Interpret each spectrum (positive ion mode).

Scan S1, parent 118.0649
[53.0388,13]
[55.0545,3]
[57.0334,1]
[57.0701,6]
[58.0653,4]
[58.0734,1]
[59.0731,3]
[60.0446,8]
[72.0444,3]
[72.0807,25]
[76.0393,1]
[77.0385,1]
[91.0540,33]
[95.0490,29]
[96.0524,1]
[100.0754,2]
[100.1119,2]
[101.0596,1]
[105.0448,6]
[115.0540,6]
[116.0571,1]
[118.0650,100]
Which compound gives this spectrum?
Ion formula probably C8H8N+. tR 2.7 min.

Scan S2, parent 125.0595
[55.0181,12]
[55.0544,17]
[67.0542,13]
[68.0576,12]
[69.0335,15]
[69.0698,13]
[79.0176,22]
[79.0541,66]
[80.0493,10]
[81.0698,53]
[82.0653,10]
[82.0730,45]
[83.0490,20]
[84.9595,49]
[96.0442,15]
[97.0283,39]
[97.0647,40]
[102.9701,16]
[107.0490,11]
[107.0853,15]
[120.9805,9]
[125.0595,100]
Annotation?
Ion C7H9O2+, likely [M+H]+ of C7H8O2; structure open. Confidence 0.75. tR 2.7 min.
Peaks: 55.0181 C3H3O+ (loss of C4H6O) | 55.0544 C4H7+ (loss of C3H2O2) | 67.0542 C5H7+ (loss of C2H2O2) | 69.0335 C4H5O+ (loss of C3H4O) | 69.0698 C5H9+ (loss of C2O2) | 79.0176 C5H3O+ (loss of C2H6O) | 79.0541 C6H7+ (loss of CH2O2) | 81.0698 C6H9+ (loss of CO2) | 83.0490 C5H7O+ (loss of C2H2O) | 97.0283 C5H5O2+ (loss of C2H4) | 97.0647 C6H9O+ (loss of CO) | 107.0490 C7H7O+ (loss of H2O) | 125.0595 C7H9O2+ (precursor)

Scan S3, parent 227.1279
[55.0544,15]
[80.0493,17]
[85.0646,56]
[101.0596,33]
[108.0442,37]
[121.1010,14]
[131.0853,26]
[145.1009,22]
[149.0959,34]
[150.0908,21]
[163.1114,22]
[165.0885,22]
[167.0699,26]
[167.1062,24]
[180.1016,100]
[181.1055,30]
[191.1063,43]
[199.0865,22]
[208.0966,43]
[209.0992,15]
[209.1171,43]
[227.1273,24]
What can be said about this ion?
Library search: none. Formula: undetermined. Precursor loses H2O to 209.1171, 2 H2O to 191.1063, C2H4O2 to 167.1062, CH2O2 + H2O to 163.1114. Small ions: 163.1114 C11H15O+, 150.0908 C9H12NO+, 149.0959 C10H13O+, 121.1010 C9H13+, 101.0596 C5H9O2+, 85.0646 C5H9O+, 80.0493 C5H6N+, 55.0544 C4H7+. tR 2.7 min.

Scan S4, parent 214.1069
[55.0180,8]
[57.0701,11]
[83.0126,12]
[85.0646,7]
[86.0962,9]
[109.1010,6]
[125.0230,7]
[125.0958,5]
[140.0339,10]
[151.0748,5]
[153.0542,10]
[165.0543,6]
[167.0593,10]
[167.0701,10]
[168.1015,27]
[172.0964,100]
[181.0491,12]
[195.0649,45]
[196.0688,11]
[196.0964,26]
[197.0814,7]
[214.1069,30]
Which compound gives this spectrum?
The ion is C10H16NO4+. This scan alone may not settle the call. Confidence 0.97. tR 2.7 min.
Peaks: 55.0180 C3H3O+ | 57.0701 C4H9+ | 83.0126 C4H3O2+ | 85.0646 C5H9O+ | 86.0962 C5H12N+ | 109.1010 C8H13+ | 125.0230 C6H5O3+ (loss of C4H11NO) | 125.0958 C8H13O+ (loss of C2H3NO3) | 140.0339 C6H6NO3+ (loss of C4H10O) | 151.0748 C9H11O2+ (loss of CH5NO2) | 153.0542 C8H9O3+ (loss of C2H7NO) | 165.0543 C9H9O3+ (loss of CH7NO) | 167.0701 C9H11O3+ (loss of CH5NO) | 168.1015 C9H14NO2+ (loss of CH2O2) | 172.0964 C8H14NO3+ (loss of C2H2O) | 196.0964 C10H14NO3+ (loss of H2O) | 197.0814 C10H13O4+ (loss of NH3) | 214.1069 C10H16NO4+ (precursor)

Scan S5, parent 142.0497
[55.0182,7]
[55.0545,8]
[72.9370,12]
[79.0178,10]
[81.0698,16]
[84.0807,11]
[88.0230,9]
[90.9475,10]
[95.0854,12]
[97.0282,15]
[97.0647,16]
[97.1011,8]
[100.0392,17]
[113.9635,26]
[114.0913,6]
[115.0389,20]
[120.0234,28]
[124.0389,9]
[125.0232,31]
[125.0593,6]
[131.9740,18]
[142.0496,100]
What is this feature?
The ion is C6H8NO3+. This scan alone may not settle the call. tR 2.7 min.

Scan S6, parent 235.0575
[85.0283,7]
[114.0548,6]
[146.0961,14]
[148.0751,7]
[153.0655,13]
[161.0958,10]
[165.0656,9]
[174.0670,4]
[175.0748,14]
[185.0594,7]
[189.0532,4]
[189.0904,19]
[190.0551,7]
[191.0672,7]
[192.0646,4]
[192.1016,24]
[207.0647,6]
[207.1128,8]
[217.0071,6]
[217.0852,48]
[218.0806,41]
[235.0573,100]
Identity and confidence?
Ion formula probably C10H12NaO5+. This ion alone may not settle the call. Some main peaks are unassigned, so the spectrum may be mixed. tR 2.7 min.

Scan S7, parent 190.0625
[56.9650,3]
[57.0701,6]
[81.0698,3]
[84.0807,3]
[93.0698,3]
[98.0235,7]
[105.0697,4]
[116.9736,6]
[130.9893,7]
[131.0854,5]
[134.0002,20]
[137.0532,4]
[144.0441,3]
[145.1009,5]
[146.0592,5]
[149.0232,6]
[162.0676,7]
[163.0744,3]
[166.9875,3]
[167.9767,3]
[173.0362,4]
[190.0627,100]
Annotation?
Ion C8H13ClNO2+, likely [M+H]+ of C8H12ClNO2; structure open. Confidence 0.78. tR 2.8 min.
Peaks: 57.0701 C4H9+ | 81.0698 C6H9+ | 84.0807 C5H10N+ | 93.0698 C7H9+ (loss of CH4ClNO2) | 98.0235 C4H4NO2+ (loss of C4H9Cl) | 105.0697 C8H9+ (loss of H4ClNO2) | 116.9736 C4H2ClO2+ (loss of C4H11N) | 130.9893 C5H4ClO2+ (loss of C3H9N) | 134.0002 C4H5ClNO2+ (loss of C4H8) | 162.0676 C7H13ClNO+ (loss of CO) | 173.0362 C8H10ClO2+ (loss of NH3) | 190.0627 C8H13ClNO2+ (precursor)

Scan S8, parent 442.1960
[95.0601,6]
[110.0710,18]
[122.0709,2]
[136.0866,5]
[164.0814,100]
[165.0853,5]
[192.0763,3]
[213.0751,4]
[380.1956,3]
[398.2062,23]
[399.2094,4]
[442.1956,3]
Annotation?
Ion C23H28N3O6+, likely [M+H]+ of C23H27N3O6; structure open. Confidence 0.86. tR 2.8 min.
Peaks: 95.0601 C5H7N2+ | 110.0710 C5H8N3+ | 136.0866 C7H10N3+ | 164.0814 C8H10N3O+ | 398.2062 C22H28N3O4+ (loss of CO2) | 442.1956 C23H28N3O6+ (precursor)

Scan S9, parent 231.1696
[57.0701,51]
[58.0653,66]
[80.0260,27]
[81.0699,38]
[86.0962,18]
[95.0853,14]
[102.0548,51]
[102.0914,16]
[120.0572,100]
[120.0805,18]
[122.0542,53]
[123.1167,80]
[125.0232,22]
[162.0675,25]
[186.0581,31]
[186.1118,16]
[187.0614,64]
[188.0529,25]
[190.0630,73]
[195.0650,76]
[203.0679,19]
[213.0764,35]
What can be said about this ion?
Ion C11H23N2O3+, likely [M+NH4]+ of C11H19NO3; structure open. Confidence 0.71. tR 2.8 min.
Peaks: 57.0701 C4H9+ | 58.0653 C3H8N+ | 80.0260 C5H4O+• | 81.0699 C6H9+ | 86.0962 C5H12N+ | 95.0853 C7H11+ | 102.0548 C4H8NO2+ | 102.0914 C5H12NO+ | 120.0572 C8H8O+• | 120.0805 C8H10N+ | 123.1167 C9H15+ | 125.0232 C6H5O3+ | 186.1118 C9H16NO3+ (loss of C2H7N)

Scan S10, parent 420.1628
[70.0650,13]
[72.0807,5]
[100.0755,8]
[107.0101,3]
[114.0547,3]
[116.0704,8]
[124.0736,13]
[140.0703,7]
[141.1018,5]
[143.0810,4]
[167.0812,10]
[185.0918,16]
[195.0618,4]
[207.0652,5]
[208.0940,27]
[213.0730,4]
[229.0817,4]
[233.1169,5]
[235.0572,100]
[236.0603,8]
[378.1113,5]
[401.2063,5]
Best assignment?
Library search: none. Formula: undetermined. Small ions: 167.0812 C8H11N2O2+, 141.1018 C7H13N2O+, 140.0703 C7H10NO2+, 116.0704 C5H10NO2+, 100.0755 C5H10NO+, 72.0807 C4H10N+, 70.0650 C4H8N+. tR 2.9 min.

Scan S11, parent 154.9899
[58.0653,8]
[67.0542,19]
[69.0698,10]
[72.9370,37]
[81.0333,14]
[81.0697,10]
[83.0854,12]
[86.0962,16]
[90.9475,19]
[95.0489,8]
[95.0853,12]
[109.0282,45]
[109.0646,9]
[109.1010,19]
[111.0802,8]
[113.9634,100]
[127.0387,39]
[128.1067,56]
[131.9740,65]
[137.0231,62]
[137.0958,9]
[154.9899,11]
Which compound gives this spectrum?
Probably not a sample metabolite as such: iron adduct ion, FeC4H7N2O+. Confidence 0.93. tR 2.9 min.

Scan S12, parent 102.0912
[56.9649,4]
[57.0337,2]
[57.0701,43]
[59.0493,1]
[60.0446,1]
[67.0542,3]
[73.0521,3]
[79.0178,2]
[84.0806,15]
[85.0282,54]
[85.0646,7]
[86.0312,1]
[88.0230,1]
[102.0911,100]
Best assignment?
The ion is C5H12NO+. Confidence 1.00. tR 2.9 min.
Peaks: 57.0701 C4H9+ (loss of CH3NO) | 67.0542 C5H7+ (loss of H2O + NH3) | 84.0806 C5H10N+ (loss of H2O) | 85.0646 C5H9O+ (loss of NH3) | 102.0911 C5H12NO+ (precursor)

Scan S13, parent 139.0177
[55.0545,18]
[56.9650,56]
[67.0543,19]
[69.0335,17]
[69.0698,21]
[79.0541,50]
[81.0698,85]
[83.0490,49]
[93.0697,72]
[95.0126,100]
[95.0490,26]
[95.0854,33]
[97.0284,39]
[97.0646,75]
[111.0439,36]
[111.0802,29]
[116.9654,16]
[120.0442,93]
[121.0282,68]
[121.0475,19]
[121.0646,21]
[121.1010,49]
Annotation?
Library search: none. Formula: undetermined. Small ions: 55.0545 C4H7+. tR 2.9 min.

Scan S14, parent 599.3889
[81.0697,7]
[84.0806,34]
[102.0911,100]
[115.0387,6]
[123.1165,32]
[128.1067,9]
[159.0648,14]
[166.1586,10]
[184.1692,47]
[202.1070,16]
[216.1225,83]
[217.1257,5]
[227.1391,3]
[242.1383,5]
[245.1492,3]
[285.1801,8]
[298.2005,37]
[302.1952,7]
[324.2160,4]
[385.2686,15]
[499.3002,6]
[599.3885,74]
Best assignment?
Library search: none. Candidate ion formulas, none certain: C31H55N2O9+ (score 0.62, explains 97%). Assuming C31H55N2O9+: fragments: 499.3002 C25H43N2O8+, 385.2686 C20H37N2O5+, 302.1952 C15H28NO5+, 298.2005 C16H28NO4+, 285.1801 C14H25N2O4+, 242.1383 C12H20NO4+, 216.1225 C10H18NO4+, 202.1070 C9H16NO4+, 184.1692 C11H22NO+, 166.1586 C11H20N+, 159.0648 C7H11O4+, 128.1067 C7H14NO+, 123.1165 C9H15+, 115.0387 C5H7O3+, 102.0911 C5H12NO+, 84.0806 C5H10N+, 81.0697 C6H9+. tR 2.9 min.

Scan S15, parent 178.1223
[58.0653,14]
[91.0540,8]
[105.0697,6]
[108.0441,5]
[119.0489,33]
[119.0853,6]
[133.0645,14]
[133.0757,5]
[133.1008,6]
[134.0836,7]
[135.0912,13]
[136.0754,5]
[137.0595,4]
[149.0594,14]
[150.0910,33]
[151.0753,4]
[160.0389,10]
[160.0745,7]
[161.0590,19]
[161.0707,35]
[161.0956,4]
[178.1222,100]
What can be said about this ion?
The ion is C11H16NO+. Confidence 0.96. tR 2.9 min.
Peaks: 58.0653 C3H8N+ | 91.0540 C7H7+ (loss of C4H9NO) | 105.0697 C8H9+ (loss of C3H7NO) | 108.0441 C6H6NO+ (loss of C5H10) | 119.0489 C8H7O+ (loss of C3H9N) | 119.0853 C9H11+ (loss of C2H5NO) | 133.0645 C9H9O+ (loss of C2H7N) | 133.1008 C10H13+ (loss of CH3NO) | 136.0754 C8H10NO+ (loss of C3H6) | 150.0910 C9H12NO+ (loss of C2H4) | 161.0956 C11H13O+ (loss of NH3) | 178.1222 C11H16NO+ (precursor)
Chance of each structure for C11H16NO [M]+: (2-formylphenyl)methyl-trimethylazanium, C[N+](C)(C)Cc1ccccc1C=O: 24% | trimethyl(phenacyl)azanium, C[N+](C)(C)CC(=O)c1ccccc1: 4% | (3-formylphenyl)methyl-trimethylazanium, C[N+](C)(C)Cc1cccc(C=O)c1: 3% | none of these: 69%

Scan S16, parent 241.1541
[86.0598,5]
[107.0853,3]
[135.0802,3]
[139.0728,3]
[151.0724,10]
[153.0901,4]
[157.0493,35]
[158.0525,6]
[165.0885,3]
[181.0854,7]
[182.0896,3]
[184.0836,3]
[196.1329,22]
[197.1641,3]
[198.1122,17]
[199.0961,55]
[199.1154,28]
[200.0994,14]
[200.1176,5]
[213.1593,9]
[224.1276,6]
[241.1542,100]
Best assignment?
Ion formula probably C12H21N2O3+. tR 2.9 min.

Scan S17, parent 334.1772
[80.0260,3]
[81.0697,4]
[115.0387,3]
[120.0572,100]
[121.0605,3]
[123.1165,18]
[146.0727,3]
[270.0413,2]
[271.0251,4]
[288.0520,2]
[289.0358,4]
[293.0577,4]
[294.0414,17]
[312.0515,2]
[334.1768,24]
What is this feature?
Ion C16H29ClNO4+, likely [M+H]+ of C16H28ClNO4; structure open. Confidence 0.75. tR 2.9 min.
Peaks: 120.0572 C5H11ClN+ | 123.1165 C9H15+ | 334.1768 C16H29ClNO4+ (precursor)
Chance of each structure for C16H28ClNO4 [M+H]+: CC1(C)CC(OC(=O)CCCC(=O)O)CC(C)(C)N1CCCl (in silico): 14% | none of these: 86%

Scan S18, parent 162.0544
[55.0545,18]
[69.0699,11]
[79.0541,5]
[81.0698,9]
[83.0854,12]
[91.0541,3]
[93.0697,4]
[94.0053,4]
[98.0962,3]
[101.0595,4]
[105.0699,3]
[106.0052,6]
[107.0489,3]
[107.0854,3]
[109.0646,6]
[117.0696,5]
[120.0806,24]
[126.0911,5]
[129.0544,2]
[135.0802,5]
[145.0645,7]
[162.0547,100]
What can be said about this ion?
Ion formula probably C9H8NO2+. tR 3.0 min.

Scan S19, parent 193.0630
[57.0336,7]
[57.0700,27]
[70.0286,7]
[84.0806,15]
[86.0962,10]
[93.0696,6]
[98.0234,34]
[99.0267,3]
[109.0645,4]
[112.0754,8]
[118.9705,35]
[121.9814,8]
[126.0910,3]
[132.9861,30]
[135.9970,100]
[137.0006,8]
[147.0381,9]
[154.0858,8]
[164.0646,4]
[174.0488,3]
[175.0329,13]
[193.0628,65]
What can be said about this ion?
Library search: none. Formula: undetermined. Small ions: 112.0754 C6H10NO+, 86.0962 C5H12N+, 84.0806 C5H10N+, 70.0286 C3H4NO+, 57.0700 C4H9+, 57.0336 C3H5O+. tR 3.0 min.

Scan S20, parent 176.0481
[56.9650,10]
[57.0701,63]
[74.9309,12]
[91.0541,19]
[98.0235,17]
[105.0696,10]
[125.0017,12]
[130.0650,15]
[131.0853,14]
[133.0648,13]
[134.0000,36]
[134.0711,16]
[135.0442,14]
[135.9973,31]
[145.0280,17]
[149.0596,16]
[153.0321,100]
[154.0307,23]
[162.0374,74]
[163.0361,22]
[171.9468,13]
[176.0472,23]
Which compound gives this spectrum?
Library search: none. Formula: undetermined. Small ions: 98.0235 C4H4NO2+, 57.0701 C4H9+. tR 3.0 min.

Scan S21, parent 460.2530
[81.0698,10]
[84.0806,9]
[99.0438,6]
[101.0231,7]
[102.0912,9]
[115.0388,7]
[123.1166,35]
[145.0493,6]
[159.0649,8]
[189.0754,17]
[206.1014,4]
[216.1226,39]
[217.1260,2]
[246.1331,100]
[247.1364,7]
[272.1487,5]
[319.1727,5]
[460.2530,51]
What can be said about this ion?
Ion C22H38NO9+, likely [M+H]+ of C22H37NO9; structure open. Confidence 0.86. tR 3.0 min.
Peaks: 81.0698 C6H9+ | 84.0806 C5H10N+ | 99.0438 C5H7O2+ | 101.0231 C4H5O3+ | 102.0912 C5H12NO+ | 115.0388 C5H7O3+ | 123.1166 C9H15+ | 145.0493 C6H9O4+ | 159.0649 C7H11O4+ | 189.0754 C8H13O5+ | 206.1014 C8H16NO5+ | 216.1226 C10H18NO4+ | 246.1331 C11H20NO5+ | 272.1487 C13H22NO5+ | 460.2530 C22H38NO9+ (precursor)
Chance of each structure for C22H37NO9 [M+H]+: COC(=O)CCC(=O)OC1CC(C)(C)N(CCOC(=O)CCC(=O)OCCO)C(C)(C)C1 (in silico): 20% | none of these: 80%

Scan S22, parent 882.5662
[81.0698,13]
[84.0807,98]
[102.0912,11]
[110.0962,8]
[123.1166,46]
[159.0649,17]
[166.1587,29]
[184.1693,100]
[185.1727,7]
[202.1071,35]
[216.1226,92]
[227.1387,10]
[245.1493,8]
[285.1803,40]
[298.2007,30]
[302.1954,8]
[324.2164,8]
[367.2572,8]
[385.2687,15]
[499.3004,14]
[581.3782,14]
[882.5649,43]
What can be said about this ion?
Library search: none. Formula: undetermined. Small ions: 166.1587 C11H20N+, 159.0649 C7H11O4+, 123.1166 C9H15+, 110.0962 C7H12N+, 102.0912 C5H12NO+, 84.0807 C5H10N+, 81.0698 C6H9+. Possible markers: 84.0807 (lysine or pipecolate immonium). tR 3.0 min.

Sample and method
Sample origin: Alternaria
MS platform: Q Exactive
Method: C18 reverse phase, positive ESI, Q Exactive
Material: fungal culture extract
Time: 3 weeks
Extract: ethyl acetate
Data set: Chemical and Genetic Fungal Diversity
